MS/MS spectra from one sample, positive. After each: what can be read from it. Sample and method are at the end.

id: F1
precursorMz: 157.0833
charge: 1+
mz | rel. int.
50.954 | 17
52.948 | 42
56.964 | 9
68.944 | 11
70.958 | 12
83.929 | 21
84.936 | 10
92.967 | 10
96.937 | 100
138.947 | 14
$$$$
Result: Reads as inorganic or metal-containing ion. Estimated probability 0.80.

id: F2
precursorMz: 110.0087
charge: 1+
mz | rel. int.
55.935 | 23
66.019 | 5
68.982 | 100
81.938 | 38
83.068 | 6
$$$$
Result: Reads as inorganic or metal-containing ion. Estimated probability 0.80.

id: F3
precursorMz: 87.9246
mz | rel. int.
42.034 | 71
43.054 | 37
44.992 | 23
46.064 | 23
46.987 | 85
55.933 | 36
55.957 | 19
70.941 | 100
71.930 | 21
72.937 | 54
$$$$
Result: Reads as inorganic or metal-containing ion. Estimated probability 0.80.

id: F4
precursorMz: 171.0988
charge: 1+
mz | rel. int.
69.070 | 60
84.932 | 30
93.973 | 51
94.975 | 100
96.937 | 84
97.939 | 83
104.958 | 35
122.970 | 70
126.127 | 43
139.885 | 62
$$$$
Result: No annotation.

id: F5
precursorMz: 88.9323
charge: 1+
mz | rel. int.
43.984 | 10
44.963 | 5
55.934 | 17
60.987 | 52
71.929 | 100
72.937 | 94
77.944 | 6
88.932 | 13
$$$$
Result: Reads as inorganic or metal-containing ion. Estimated probability 0.80.

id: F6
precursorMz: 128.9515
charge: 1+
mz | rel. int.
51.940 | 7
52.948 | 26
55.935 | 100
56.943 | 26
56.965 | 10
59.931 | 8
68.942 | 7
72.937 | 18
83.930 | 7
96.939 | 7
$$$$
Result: Reads as inorganic or metal-containing ion. Estimated probability 0.80.

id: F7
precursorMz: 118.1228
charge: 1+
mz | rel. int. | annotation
42.034 | 6 | C2H4N+ (C4H12O lost)
44.050 | 61 | C2H6N+ (C4H10O lost)
45.034 | 24 | C2H5O+ (C4H11N lost)
58.066 | 88 | C3H8N+ (C3H8O lost)
59.073 | 100 | 
72.081 | 46 | C4H10N+ (C2H6O lost)
72.936 | 5 | 
74.097 | 10 | C4H12N+ (C2H4O lost)
100.112 | 43 | C6H14N+ (H2O lost)
118.123 | 22 | C6H16NO+ precursor
$$$$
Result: Likely N,N-Diethylethanolamine, CCN(CC)CCO (C6H15NO, [M+H]+). Class: Organonitrogen compounds. Estimated probability 0.80.
Possible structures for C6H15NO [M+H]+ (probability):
80% N,N-Diethylethanolamine, CCN(CC)CCO
20% something else

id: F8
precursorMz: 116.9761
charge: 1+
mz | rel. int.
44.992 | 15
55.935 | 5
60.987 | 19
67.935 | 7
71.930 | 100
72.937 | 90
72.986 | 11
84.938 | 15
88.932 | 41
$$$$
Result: Reads as inorganic or metal-containing ion. Estimated probability 0.80.

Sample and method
Sample origin: Homo sapiens
Acquired on: 6545 Q-TOF LC/MS
Data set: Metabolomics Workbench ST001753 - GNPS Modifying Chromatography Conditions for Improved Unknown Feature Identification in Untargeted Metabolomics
Tags: GNPS
